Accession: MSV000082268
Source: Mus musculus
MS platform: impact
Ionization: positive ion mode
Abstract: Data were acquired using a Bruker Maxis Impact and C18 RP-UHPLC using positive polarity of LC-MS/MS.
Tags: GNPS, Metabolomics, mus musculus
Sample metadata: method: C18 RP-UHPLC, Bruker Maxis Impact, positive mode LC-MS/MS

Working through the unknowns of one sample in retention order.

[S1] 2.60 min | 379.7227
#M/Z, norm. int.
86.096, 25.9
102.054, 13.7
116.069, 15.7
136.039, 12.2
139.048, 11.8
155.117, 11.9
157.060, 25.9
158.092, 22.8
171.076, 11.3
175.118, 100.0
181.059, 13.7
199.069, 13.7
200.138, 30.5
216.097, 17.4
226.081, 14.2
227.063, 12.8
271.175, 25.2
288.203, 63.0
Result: Small ions: 116.069 C5H10NO2+, 102.054 C4H8NO2+, 86.096 C5H12N+. Possible markers: 86.096 (leucine or isoleucine immonium). No confident formula. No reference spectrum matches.

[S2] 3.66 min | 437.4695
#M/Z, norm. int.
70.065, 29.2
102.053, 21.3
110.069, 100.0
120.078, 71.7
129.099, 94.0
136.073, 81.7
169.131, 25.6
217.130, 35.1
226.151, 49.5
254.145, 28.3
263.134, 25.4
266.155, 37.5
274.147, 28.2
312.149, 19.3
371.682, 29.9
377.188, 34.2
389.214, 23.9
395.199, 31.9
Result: Small ions: 102.053 C4H8NO2+, 70.065 C4H8N+. Possible markers: 70.065 (proline immonium). No confident formula. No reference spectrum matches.

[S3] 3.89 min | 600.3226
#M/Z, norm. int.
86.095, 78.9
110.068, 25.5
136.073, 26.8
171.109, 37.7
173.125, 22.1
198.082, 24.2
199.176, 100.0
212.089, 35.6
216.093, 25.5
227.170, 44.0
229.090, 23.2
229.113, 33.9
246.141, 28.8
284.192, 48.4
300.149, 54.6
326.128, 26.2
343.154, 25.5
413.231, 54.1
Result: Small ions: 86.095 C5H12N+. Possible markers: 86.095 (leucine or isoleucine immonium). No confident formula. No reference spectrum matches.

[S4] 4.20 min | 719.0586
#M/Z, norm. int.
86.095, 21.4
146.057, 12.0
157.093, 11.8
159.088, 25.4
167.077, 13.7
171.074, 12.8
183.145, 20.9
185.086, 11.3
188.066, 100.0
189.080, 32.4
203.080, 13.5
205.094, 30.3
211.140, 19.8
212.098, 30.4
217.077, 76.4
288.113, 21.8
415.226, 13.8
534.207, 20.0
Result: Small ions: 86.095 C5H12N+. Possible markers: 86.095 (leucine or isoleucine immonium). No confident formula. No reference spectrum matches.

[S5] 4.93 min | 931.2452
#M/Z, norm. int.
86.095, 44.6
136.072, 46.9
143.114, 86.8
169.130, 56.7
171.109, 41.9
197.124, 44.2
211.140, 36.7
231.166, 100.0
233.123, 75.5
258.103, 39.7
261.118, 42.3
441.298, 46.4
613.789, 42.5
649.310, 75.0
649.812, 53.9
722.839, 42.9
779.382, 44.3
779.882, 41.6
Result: Small ions: 86.095 C5H12N+. Possible markers: 86.095 (leucine or isoleucine immonium). No confident formula. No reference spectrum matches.

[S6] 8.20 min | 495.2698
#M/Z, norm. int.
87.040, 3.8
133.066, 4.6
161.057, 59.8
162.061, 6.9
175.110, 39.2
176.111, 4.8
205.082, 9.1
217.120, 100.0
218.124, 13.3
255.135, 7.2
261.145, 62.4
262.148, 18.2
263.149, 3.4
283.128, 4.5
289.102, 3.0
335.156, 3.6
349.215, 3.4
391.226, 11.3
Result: Ion formula probably C30H39O6+. Estimated probability 0.60.
Peaks: 161.057 C10H9O2+ | 175.110 C12H15O+ | 217.120 C14H17O2+ | 255.135 C17H19O2+ | 261.145 C16H21O3+ | 391.226 C26H31O3+
